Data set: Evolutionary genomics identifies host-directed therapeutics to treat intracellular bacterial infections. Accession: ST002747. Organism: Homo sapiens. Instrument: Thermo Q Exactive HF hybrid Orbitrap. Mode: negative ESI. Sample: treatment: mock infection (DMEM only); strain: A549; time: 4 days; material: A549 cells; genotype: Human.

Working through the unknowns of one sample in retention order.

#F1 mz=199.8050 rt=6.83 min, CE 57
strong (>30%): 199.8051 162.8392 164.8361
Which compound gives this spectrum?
Reads as inorganic or metal-containing ion. This scan alone may not settle the call.

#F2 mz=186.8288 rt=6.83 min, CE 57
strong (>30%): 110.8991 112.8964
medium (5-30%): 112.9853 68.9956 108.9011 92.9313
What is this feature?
Reads as inorganic or metal-containing ion.

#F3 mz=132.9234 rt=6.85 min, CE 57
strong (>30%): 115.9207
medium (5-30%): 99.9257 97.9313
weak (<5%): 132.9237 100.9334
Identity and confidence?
Reads as inorganic or metal-containing ion. This scan alone may not settle the call.

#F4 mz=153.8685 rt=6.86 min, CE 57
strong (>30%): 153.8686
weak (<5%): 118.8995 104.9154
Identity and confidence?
Reads as inorganic or metal-containing ion.

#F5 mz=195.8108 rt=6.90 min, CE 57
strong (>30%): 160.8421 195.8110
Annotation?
Reads as inorganic or metal-containing ion. This scan alone may not settle the call.

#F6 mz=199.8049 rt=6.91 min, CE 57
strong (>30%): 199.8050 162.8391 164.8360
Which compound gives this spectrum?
Reads as inorganic or metal-containing ion. This scan alone may not settle the call.

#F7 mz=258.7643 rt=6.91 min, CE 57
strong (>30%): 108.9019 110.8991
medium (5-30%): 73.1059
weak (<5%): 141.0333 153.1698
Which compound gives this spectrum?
Reads as inorganic or metal-containing ion. This scan alone may not settle the call.

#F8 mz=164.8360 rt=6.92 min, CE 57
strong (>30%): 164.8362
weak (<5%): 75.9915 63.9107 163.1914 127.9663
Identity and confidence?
Reads as inorganic or metal-containing ion. This scan alone may not settle the call.

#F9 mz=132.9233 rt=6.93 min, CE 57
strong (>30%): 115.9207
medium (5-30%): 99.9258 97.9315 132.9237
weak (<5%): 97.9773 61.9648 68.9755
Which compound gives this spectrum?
Reads as inorganic or metal-containing ion. This scan alone may not settle the call.

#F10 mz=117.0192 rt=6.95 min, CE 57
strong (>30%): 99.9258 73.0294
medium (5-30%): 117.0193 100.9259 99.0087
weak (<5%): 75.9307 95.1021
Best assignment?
Likely Succinic acid, O=C(O)CCC(=O)O (C4H6O4, [M-H]-).

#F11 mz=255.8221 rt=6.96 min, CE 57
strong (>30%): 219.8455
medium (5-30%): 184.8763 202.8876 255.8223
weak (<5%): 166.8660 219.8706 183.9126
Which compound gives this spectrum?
Reads as inorganic or metal-containing ion.

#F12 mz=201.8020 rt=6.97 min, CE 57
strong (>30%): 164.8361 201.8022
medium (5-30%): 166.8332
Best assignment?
Reads as inorganic or metal-containing ion.

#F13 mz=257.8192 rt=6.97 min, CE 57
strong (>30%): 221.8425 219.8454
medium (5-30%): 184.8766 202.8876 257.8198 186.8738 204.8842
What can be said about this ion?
Reads as inorganic or metal-containing ion.

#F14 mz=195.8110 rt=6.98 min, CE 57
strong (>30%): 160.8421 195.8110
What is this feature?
Reads as inorganic or metal-containing ion.

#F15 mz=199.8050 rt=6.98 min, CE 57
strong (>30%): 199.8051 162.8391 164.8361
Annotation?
Reads as inorganic or metal-containing ion. This scan alone may not settle the call.
